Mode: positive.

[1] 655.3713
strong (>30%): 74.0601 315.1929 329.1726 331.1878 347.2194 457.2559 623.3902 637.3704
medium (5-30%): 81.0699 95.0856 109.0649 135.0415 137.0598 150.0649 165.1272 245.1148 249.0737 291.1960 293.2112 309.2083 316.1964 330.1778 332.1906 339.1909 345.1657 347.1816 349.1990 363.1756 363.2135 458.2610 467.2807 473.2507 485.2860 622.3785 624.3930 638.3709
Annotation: Fragments with one fitting formula: 165.1272 C11H17O+, 137.0598 C8H9O2+, 109.0649 C7H9O+, 95.0856 C7H11+, 81.0699 C6H9+, 74.0601 C3H8NO+. Eluted at 404 s.

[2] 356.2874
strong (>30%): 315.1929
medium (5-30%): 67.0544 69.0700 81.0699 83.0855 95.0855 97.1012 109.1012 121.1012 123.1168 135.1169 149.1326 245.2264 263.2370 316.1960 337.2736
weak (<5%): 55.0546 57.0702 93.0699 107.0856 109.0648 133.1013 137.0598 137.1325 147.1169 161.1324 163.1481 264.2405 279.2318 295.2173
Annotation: Fragments with one fitting formula: 149.1326 C11H17+, 135.1169 C10H15+, 123.1168 C9H15+, 109.1012 C8H13+, 97.1012 C7H13+, 95.0855 C7H11+, 83.0855 C6H11+, 81.0699 C6H9+, 69.0700 C5H9+, 67.0544 C5H7+. Eluted at 393 s.

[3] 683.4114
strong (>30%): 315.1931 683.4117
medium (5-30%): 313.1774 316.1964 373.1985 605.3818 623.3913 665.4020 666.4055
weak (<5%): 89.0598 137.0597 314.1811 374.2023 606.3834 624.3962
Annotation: Losses from the precursor: H2O to 665.4020, C2H4O2 to 623.3913. Eluted at 407 s.

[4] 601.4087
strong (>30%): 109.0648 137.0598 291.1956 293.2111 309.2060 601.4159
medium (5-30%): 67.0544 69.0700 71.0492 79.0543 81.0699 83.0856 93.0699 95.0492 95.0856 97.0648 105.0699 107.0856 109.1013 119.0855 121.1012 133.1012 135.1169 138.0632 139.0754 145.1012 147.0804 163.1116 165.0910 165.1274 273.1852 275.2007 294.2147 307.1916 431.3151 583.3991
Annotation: Tentative composition C36H57O7+. Eluted at 429 s.
Annotated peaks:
  m/z 601.4159 precursor
  m/z 583.3991 C36H55O6+ (loss of H2O)
  m/z 431.3151 C27H43O4+
  m/z 309.2060 C18H29O4+
  m/z 307.1916 C18H27O4+
  m/z 293.2111 C18H29O3+
  m/z 291.1956 C18H27O3+
  m/z 275.2007 C18H27O2+
  m/z 273.1852 C18H25O2+
  m/z 165.1274 C11H17O+
  m/z 165.0910 C10H13O2+
  m/z 163.1116 C11H15O+
  m/z 147.0804 C10H11O+
  m/z 145.1012 C11H13+
  m/z 139.0754 C8H11O2+
  m/z 137.0598 C8H9O2+
  m/z 135.1169 C10H15+
  m/z 119.0855 C9H11+
  m/z 109.1013 C8H13+
  m/z 109.0648 C7H9O+
  m/z 107.0856 C8H11+
  m/z 105.0699 C8H9+
  m/z 97.0648 C6H9O+
  m/z 95.0856 C7H11+
  m/z 95.0492 C6H7O+
  m/z 93.0699 C7H9+
  m/z 83.0856 C6H11+
  m/z 81.0699 C6H9+
  m/z 79.0543 C6H7+
  m/z 71.0492 C4H7O+
  m/z 69.0700 C5H9+
  m/z 67.0544 C5H7+

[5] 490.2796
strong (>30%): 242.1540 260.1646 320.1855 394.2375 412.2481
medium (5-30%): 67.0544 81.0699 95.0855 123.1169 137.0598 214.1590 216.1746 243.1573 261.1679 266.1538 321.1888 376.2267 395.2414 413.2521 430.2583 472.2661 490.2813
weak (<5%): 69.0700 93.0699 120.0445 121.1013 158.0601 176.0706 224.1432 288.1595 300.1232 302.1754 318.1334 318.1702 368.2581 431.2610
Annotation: Tentative composition C27H40NO7+. Eluted at 372 s.
Annotated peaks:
  m/z 490.2813 precursor
  m/z 430.2583 C25H36NO5+ (loss of C2H4O2)
  m/z 412.2481 C25H34NO4+ (loss of C2H6O3)
  m/z 394.2375 C25H32NO3+ (loss of C2H8O4)
  m/z 376.2267 C25H30NO2+
  m/z 320.1855 C18H26NO4+
  m/z 318.1334 C17H20NO5+
  m/z 300.1232 C17H18NO4+
  m/z 288.1595 C17H22NO3+
  m/z 266.1538 C18H20NO+
  m/z 260.1646 C16H22NO2+
  m/z 242.1540 C16H20NO+
  m/z 216.1746 C15H22N+
  m/z 214.1590 C15H20N+
  m/z 176.0706 C10H10NO2+
  m/z 158.0601 C10H8NO+
  m/z 137.0598 C8H9O2+
  m/z 123.1169 C9H15+
  m/z 120.0445 C7H6NO+
  m/z 95.0855 C7H11+
  m/z 93.0699 C7H9+
  m/z 81.0699 C6H9+
  m/z 69.0700 C5H9+
  m/z 67.0544 C5H7+

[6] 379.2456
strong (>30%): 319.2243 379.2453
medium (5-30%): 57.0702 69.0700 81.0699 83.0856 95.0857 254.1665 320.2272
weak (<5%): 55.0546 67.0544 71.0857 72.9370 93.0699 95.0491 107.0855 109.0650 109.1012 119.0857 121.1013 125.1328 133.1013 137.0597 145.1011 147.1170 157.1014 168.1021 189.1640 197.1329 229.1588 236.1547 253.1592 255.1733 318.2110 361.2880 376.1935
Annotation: Tentative composition C20H36NaO5+. Eluted at 428 s.
Annotated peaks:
  m/z 379.2453 precursor
  m/z 319.2243 C18H32NaO3+ (loss of C2H4O2)
  m/z 197.1329 C15H17+
  m/z 189.1640 C14H21+
  m/z 157.1014 C12H13+
  m/z 147.1170 C11H15+
  m/z 145.1011 C11H13+
  m/z 137.0597 C8H9O2+
  m/z 125.1328 C9H17+
  m/z 119.0857 C9H11+
  m/z 109.1012 C8H13+
  m/z 109.0650 C7H9O+
  m/z 107.0855 C8H11+
  m/z 95.0857 C7H11+
  m/z 95.0491 C6H7O+
  m/z 93.0699 C7H9+
  m/z 83.0856 C6H11+
  m/z 81.0699 C6H9+
  m/z 71.0857 C5H11+
  m/z 69.0700 C5H9+
  m/z 67.0544 C5H7+
  m/z 57.0702 C4H9+
  m/z 55.0546 C4H7+
Possible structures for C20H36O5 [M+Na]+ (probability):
  CC1(C)CCCC2(C)C1C(O)C(O)C1(C)OC(C)(C(O)CO)CCC21 (11%)
  not listed (89%)

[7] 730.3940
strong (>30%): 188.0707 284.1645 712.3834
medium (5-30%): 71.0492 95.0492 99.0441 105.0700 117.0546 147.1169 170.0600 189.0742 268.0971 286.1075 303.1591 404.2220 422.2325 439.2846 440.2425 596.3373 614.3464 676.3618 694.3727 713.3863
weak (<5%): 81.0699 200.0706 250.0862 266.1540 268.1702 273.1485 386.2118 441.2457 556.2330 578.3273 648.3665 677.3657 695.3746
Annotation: Ranked ion formulas (unconfirmed): C43H56NO9+, score 0.64; C44H54F2NO6+, score 0.33. Top candidate: [M+H]+ of C43H55NO9. Assuming C43H56NO9+: assigned ions: 712.3834 C43H54NO8+, 694.3727 C43H52NO7+, 676.3618 C43H50NO6+, 614.3464 C38H48NO6+, 596.3373 C38H46NO5+, 578.3273 C38H44NO4+, 556.2330 C33H34NO7+, 440.2425 C26H34NO5+, 439.2846 C28H39O4+, 422.2325 C26H32NO4+, 404.2220 C26H30NO3+, 386.2118 C26H28NO2+, 303.1591 C18H23O4+, 286.1075 C16H16NO4+, 284.1645 C18H22NO2+, 268.0971 C16H14NO3+, 266.1540 C18H20NO+, 250.0862 C16H12NO2+, 200.0706 C12H10NO2+, 188.0707 C11H10NO2+, 170.0600 C11H8NO+, 147.1169 C11H15+, 117.0546 C5H9O3+, 105.0700 C8H9+, 99.0441 C5H7O2+, 95.0492 C6H7O+, 71.0492 C4H7O+. Losses from the precursor: H2O to 712.3834, 2 H2O to 694.3727, 3 H2O to 676.3618. Eluted at 418 s.

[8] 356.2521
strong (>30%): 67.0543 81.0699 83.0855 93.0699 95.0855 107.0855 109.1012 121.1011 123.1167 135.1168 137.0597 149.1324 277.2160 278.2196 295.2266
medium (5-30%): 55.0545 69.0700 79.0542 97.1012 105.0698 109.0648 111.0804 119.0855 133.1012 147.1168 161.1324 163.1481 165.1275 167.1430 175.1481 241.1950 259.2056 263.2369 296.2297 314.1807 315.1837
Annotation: Fragments with one fitting formula: 149.1324 C11H17+, 147.1168 C11H15+, 135.1168 C10H15+, 123.1167 C9H15+, 119.0855 C9H11+, 111.0804 C7H11O+, 109.1012 C8H13+, 109.0648 C7H9O+, 107.0855 C8H11+, 105.0698 C8H9+, 97.1012 C7H13+, 95.0855 C7H11+, 93.0699 C7H9+, 83.0855 C6H11+, 81.0699 C6H9+, 79.0542 C6H7+, 69.0700 C5H9+, 67.0543 C5H7+, 55.0545 C4H7+. Eluted at 372 s.

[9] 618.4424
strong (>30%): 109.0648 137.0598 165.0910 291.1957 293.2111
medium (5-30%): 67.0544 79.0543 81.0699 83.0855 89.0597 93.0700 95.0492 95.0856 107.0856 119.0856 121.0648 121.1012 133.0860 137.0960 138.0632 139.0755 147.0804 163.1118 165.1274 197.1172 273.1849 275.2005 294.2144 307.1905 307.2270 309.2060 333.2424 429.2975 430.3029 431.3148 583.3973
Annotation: Fragments with one fitting formula: 165.1274 C11H17O+, 163.1118 C11H15O+, 139.0755 C8H11O2+, 137.0960 C9H13O+, 121.0648 C8H9O+, 119.0856 C9H11+, 109.0648 C7H9O+, 107.0856 C8H11+, 95.0856 C7H11+, 95.0492 C6H7O+, 93.0700 C7H9+, 89.0597 C4H9O2+, 83.0855 C6H11+, 81.0699 C6H9+, 79.0543 C6H7+, 67.0544 C5H7+. Eluted at 423 s.

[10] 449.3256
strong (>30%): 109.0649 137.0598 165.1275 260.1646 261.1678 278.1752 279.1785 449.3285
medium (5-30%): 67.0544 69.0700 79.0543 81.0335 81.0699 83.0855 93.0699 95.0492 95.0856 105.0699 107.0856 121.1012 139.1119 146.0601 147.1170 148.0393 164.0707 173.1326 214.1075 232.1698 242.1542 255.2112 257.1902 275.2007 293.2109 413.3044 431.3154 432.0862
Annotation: Tentative composition C27H45O5+. Eluted at 428 s.
Annotated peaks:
  m/z 449.3285 precursor
  m/z 431.3154 C27H43O4+ (loss of H2O)
  m/z 413.3044 C27H41O3+ (loss of 2 H2O)
  m/z 293.2109 C18H29O3+
  m/z 275.2007 C18H27O2+
  m/z 257.1902 C18H25O+
  m/z 255.2112 C19H27+
  m/z 173.1326 C13H17+
  m/z 165.1275 C11H17O+
  m/z 147.1170 C11H15+
  m/z 139.1119 C9H15O+
  m/z 137.0598 C8H9O2+
  m/z 109.0649 C7H9O+
  m/z 107.0856 C8H11+
  m/z 105.0699 C8H9+
  m/z 95.0856 C7H11+
  m/z 95.0492 C6H7O+
  m/z 93.0699 C7H9+
  m/z 83.0855 C6H11+
  m/z 81.0699 C6H9+
  m/z 81.0335 C5H5O+
  m/z 79.0543 C6H7+
  m/z 69.0700 C5H9+
  m/z 67.0544 C5H7+

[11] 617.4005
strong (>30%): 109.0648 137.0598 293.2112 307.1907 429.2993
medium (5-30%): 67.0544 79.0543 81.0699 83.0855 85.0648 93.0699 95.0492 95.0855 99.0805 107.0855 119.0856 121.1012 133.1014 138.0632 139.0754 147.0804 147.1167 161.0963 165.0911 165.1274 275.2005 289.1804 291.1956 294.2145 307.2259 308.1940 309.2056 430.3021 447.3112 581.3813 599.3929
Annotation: Ranked ion formulas (unconfirmed): C31H57N2O10+, score 0.81. Assuming C31H57N2O10+: main product ions: 581.3813 C31H53N2O8+, 309.2056 C18H29O4+, 307.2259 C19H31O3+, 307.1907 C18H27O4+, 293.2112 C18H29O3+, 291.1956 C18H27O3+, 289.1804 C18H25O3+, 275.2005 C18H27O2+, 165.1274 C11H17O+, 165.0911 C10H13O2+, 161.0963 C11H13O+, 147.1167 C11H15+, 147.0804 C10H11O+, 139.0754 C8H11O2+, 137.0598 C8H9O2+, 119.0856 C9H11+, 109.0648 C7H9O+, 107.0855 C8H11+, 99.0805 C6H11O+, 95.0855 C7H11+, 95.0492 C6H7O+, 93.0699 C7H9+, 85.0648 C5H9O+, 83.0855 C6H11+, 81.0699 C6H9+, 79.0543 C6H7+, 67.0544 C5H7+. Eluted at 418 s.

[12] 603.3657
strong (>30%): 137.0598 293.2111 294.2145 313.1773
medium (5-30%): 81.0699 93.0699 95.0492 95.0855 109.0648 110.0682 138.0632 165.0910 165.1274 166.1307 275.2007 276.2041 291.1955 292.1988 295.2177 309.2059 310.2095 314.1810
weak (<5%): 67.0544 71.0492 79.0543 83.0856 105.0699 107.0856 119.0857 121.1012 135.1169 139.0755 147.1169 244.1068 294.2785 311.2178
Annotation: Composition C36H52NaO6+; not identified further. This scan alone may not settle the call. Eluted at 372 s.
Annotated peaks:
  m/z 313.1773 C18H26NaO3+
  m/z 309.2059 C18H29O4+
  m/z 293.2111 C18H29O3+
  m/z 291.1955 C18H27O3+
  m/z 275.2007 C18H27O2+
  m/z 165.1274 C11H17O+
  m/z 165.0910 C10H13O2+
  m/z 137.0598 C8H9O2+
  m/z 135.1169 C10H15+
  m/z 109.0648 C7H9O+
  m/z 107.0856 C8H11+
  m/z 95.0855 C7H11+
  m/z 95.0492 C6H7O+
  m/z 93.0699 C7H9+
  m/z 81.0699 C6H9+
  m/z 71.0492 C4H7O+
  m/z 67.0544 C5H7+

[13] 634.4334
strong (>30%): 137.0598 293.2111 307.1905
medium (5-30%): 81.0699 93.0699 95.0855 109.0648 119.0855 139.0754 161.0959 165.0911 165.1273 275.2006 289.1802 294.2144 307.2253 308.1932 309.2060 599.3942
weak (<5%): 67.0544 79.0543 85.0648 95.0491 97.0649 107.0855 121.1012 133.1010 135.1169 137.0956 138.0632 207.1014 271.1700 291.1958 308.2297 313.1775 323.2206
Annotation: C36H60NO8+; most likely C36H56O8 as [M+NH4]+. No structure assigned. Eluted at 371 s.
Annotated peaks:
  m/z 599.3942 C36H55O7+ (loss of H2O + NH3)
  m/z 309.2060 C18H29O4+
  m/z 307.1905 C18H27O4+
  m/z 293.2111 C18H29O3+
  m/z 291.1958 C18H27O3+
  m/z 289.1802 C18H25O3+
  m/z 275.2006 C18H27O2+
  m/z 271.1700 C18H23O2+
  m/z 165.1273 C11H17O+
  m/z 165.0911 C10H13O2+
  m/z 161.0959 C11H13O+
  m/z 139.0754 C8H11O2+
  m/z 137.0598 C8H9O2+
  m/z 119.0855 C9H11+
  m/z 109.0648 C7H9O+
  m/z 95.0855 C7H11+
  m/z 95.0491 C6H7O+
  m/z 93.0699 C7H9+
  m/z 85.0648 C5H9O+
  m/z 81.0699 C6H9+
  m/z 79.0543 C6H7+

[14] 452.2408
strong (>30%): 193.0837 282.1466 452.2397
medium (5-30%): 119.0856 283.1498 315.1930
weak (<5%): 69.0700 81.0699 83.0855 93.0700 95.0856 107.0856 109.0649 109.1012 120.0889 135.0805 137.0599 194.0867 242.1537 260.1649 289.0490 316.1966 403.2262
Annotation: Tentative composition C25H35NNaO5+. Eluted at 406 s.
Annotated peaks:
  m/z 452.2397 precursor
  m/z 315.1930 C18H28NaO3+
  m/z 282.1466 C16H21NNaO2+
  m/z 242.1537 C16H20NO+
  m/z 193.0837 C9H14NaO3+
  m/z 137.0599 C8H9O2+
  m/z 135.0805 C9H11O+
  m/z 119.0856 C9H11+
  m/z 109.0649 C7H9O+
  m/z 107.0856 C8H11+
  m/z 95.0856 C7H11+
  m/z 81.0699 C6H9+
  m/z 69.0700 C5H9+

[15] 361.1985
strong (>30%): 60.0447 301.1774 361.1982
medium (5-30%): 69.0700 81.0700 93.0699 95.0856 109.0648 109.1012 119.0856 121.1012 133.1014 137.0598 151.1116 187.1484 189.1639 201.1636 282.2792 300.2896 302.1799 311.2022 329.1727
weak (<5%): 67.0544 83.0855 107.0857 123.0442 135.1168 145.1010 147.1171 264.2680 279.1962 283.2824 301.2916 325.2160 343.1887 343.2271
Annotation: C19H30NaO5+; most likely C19H30O5 as [M+Na]+. No structure assigned. Eluted at 381 s.
Annotated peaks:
  m/z 361.1982 precursor
  m/z 343.1887 C19H28NaO4+ (loss of H2O)
  m/z 329.1727 C18H26NaO4+ (loss of CH4O)
  m/z 301.1774 C17H26NaO3+ (loss of C2H4O2)
  m/z 279.1962 C17H27O3+ (loss of C2H3NaO2)
  m/z 201.1636 C15H21+
  m/z 189.1639 C14H21+
  m/z 187.1484 C14H19+
  m/z 151.1116 C10H15O+
  m/z 147.1171 C11H15+
  m/z 145.1010 C11H13+
  m/z 137.0598 C8H9O2+
  m/z 135.1168 C10H15+
  m/z 123.0442 C7H7O2+
  m/z 119.0856 C9H11+
  m/z 109.1012 C8H13+
  m/z 109.0648 C7H9O+
  m/z 107.0857 C8H11+
  m/z 95.0856 C7H11+
  m/z 93.0699 C7H9+
  m/z 83.0855 C6H11+
  m/z 81.0700 C6H9+
  m/z 69.0700 C5H9+
  m/z 67.0544 C5H7+
Possible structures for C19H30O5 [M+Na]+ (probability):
  CC(=O)OC1CC(C)(OC(C)=O)C(C=O)C2(C)CCCC(C)(C)C12 (8%)
  Shiromodiol diacetate, CC(=O)OC1CC(C)=CCCC2(C)OC2C(OC(C)=O)C1C(C)C (6%)
  C=C1CCC(OC(C)=O)C(C)(CO)C1CCC(C)=CCC(=O)OC (in silico) (4%)
  not listed (82%)

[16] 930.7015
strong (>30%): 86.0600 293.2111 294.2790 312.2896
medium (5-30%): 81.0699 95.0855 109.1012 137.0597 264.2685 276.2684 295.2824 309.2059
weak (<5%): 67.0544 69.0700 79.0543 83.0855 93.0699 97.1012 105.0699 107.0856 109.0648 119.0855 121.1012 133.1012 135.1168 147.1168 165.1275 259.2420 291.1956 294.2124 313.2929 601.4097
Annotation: Fragments with one fitting formula: 109.1012 C8H13+, 95.0855 C7H11+, 86.0600 C4H8NO+, 81.0699 C6H9+. Eluted at 366 s.

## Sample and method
Organism or sample type: Alternaria
Acquired on: Q Exactive
Preparation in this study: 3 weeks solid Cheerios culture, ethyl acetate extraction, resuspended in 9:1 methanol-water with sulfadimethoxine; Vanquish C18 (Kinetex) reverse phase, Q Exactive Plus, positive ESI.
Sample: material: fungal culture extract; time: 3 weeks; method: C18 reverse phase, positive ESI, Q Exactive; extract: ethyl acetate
Data set: Chemical and Genetic Fungal Diversity
MassIVE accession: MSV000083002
